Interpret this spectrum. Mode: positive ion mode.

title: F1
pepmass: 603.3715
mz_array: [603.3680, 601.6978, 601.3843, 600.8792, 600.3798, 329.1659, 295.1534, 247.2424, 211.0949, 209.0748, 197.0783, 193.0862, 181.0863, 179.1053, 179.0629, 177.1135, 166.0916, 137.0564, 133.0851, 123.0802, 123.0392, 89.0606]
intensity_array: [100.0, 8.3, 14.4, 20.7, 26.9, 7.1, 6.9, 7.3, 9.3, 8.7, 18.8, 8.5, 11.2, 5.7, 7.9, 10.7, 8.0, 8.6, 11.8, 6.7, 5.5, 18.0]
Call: Small ions: 89.0606 C4H9O2+. No confident formula. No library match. Observed at 7.1 min.

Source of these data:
Organism: Ceratotherium simum simum
Acquired on: maXis
Study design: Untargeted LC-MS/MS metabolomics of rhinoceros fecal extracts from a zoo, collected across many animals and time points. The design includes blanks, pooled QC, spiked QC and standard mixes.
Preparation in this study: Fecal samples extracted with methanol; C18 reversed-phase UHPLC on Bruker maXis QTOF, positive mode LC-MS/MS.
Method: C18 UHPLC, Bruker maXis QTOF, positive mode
Material: feces
Extract: methanol
Data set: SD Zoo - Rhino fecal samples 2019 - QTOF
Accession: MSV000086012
